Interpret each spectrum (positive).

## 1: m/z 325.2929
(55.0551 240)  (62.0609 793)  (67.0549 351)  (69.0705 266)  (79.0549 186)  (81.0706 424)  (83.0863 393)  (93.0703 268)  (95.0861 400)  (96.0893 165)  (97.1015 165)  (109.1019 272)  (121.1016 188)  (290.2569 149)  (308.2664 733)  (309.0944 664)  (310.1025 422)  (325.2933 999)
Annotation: Losses from the precursor: NH3 to 308.2664, H2O + NH3 to 290.2569. Fragments with one fitting formula: 121.1016 C9H13+, 109.1019 C8H13+, 97.1015 C7H13+, 95.0861 C7H11+, 93.0703 C7H9+, 81.0706 C6H9+, 79.0549 C6H7+, 69.0705 C5H9+, 67.0549 C5H7+. No confident formula. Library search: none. Energy setting: 27.5.

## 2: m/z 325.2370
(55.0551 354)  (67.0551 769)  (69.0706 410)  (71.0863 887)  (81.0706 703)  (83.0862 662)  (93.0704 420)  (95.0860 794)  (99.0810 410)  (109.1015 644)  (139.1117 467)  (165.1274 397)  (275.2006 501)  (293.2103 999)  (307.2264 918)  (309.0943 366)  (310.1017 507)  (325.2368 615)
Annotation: C19H33O4+; most likely C19H32O4 as [M+H]+. No structure assigned. Confidence 0.76. Energy setting: 27.5.
Peak formulas, by exact mass: 325.2368 C19H33O4+ (precursor); 307.2264 C19H31O3+ (H2O lost); 293.2103 C18H29O3+ (CH4O lost); 275.2006 C18H27O2+ (CH6O2 lost); 165.1274 C11H17O+; 139.1117 C9H15O+; 109.1015 C8H13+; 99.0810 C6H11O+; 95.0860 C7H11+; 93.0704 C7H9+; 83.0862 C6H11+; 81.0706 C6H9+; 71.0863 C5H11+; 69.0706 C5H9+; 67.0551 C5H7+; 55.0551 C4H7+

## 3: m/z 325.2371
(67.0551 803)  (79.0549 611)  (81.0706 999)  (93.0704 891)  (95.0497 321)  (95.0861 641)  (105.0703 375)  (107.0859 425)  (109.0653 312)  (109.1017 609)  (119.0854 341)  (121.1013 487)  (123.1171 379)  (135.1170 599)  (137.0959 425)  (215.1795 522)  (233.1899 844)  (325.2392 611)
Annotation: Probably MG 16:3, C19H32O4, as [M+H]+. Confidence 0.82. Energy setting: 27.5.
Peak formulas, by exact mass: 325.2392 C19H33O4+ (precursor); 233.1899 C16H25O+ (C3H8O3 lost); 215.1795 C16H23+; 137.0959 C9H13O+; 135.1170 C10H15+; 123.1171 C9H15+; 121.1013 C9H13+; 119.0854 C9H11+; 109.1017 C8H13+; 109.0653 C7H9O+; 107.0859 C8H11+; 105.0703 C8H9+; 95.0861 C7H11+; 95.0497 C6H7O+; 93.0704 C7H9+; 81.0706 C6H9+; 79.0549 C6H7+; 67.0551 C5H7+

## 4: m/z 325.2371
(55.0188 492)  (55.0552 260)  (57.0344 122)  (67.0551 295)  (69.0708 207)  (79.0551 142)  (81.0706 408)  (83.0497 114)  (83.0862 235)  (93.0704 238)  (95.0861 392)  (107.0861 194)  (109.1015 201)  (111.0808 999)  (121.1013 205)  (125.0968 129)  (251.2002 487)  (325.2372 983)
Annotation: C19H33O4+; most likely C19H32O4 as [M+H]+. No structure assigned. Confidence 0.72. Energy setting: 27.5.
Peak formulas, by exact mass: 325.2372 C19H33O4+ (precursor); 251.2002 C16H27O2+ (C3H6O2 lost); 125.0968 C8H13O+; 121.1013 C9H13+; 111.0808 C7H11O+; 109.1015 C8H13+; 107.0861 C8H11+; 95.0861 C7H11+; 93.0704 C7H9+; 83.0862 C6H11+; 83.0497 C5H7O+; 81.0706 C6H9+; 79.0551 C6H7+; 69.0708 C5H9+; 67.0551 C5H7+; 57.0344 C3H5O+; 55.0552 C4H7+; 55.0188 C3H3O+

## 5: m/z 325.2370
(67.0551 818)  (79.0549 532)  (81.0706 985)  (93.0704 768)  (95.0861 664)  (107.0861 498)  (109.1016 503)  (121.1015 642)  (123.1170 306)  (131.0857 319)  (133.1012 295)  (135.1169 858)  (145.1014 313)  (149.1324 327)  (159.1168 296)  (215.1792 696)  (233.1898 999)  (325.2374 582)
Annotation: Probably MG 16:3, C19H32O4, as [M+H]+. Confidence 0.86. Energy setting: 27.5.
Peak formulas, by exact mass: 325.2374 C19H33O4+ (precursor); 233.1898 C16H25O+ (C3H8O3 lost); 215.1792 C16H23+; 159.1168 C12H15+; 149.1324 C11H17+; 145.1014 C11H13+; 135.1169 C10H15+; 133.1012 C10H13+; 131.0857 C10H11+; 123.1170 C9H15+; 121.1015 C9H13+; 109.1016 C8H13+; 107.0861 C8H11+; 95.0861 C7H11+; 93.0704 C7H9+; 81.0706 C6H9+; 79.0549 C6H7+; 67.0551 C5H7+

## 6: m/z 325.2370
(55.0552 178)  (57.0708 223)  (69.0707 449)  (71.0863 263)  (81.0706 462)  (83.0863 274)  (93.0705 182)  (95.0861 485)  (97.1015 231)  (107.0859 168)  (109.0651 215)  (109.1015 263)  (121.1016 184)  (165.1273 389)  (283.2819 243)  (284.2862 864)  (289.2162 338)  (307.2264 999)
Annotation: C19H33O4+; most likely C19H32O4 as [M+H]+. No structure assigned. Confidence 0.72. Energy setting: 27.5.
Peak formulas, by exact mass: 307.2264 C19H31O3+ (H2O lost); 289.2162 C19H29O2+ (2 H2O lost); 165.1273 C11H17O+; 121.1016 C9H13+; 109.1015 C8H13+; 109.0651 C7H9O+; 107.0859 C8H11+; 97.1015 C7H13+; 95.0861 C7H11+; 93.0705 C7H9+; 83.0863 C6H11+; 81.0706 C6H9+; 71.0863 C5H11+; 69.0707 C5H9+; 57.0708 C4H9+; 55.0552 C4H7+

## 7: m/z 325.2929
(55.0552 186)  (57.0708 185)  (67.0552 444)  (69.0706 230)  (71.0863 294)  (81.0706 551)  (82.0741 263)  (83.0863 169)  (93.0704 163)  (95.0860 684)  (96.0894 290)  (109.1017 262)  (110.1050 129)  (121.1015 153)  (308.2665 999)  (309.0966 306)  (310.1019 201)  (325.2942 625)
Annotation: Losses from the precursor: NH3 to 308.2665. Fragments with one fitting formula: 121.1015 C9H13+, 109.1017 C8H13+, 95.0860 C7H11+, 93.0704 C7H9+, 83.0863 C6H11+, 81.0706 C6H9+, 69.0706 C5H9+. No confident formula. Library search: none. Energy setting: 27.5.

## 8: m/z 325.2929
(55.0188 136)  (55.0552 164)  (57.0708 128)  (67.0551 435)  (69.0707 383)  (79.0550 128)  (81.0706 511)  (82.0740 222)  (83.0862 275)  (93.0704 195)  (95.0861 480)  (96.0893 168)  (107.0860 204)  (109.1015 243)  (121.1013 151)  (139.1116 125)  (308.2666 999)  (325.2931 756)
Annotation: Losses from the precursor: NH3 to 308.2666. Fragments with one fitting formula: 121.1013 C9H13+, 109.1015 C8H13+, 107.0860 C8H11+, 95.0861 C7H11+, 93.0704 C7H9+, 83.0862 C6H11+, 81.0706 C6H9+, 79.0550 C6H7+. No confident formula. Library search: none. Energy setting: 27.5.

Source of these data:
Organism listed for the study: Coptis chinensis
Instrument: Q Exactive
Dataset: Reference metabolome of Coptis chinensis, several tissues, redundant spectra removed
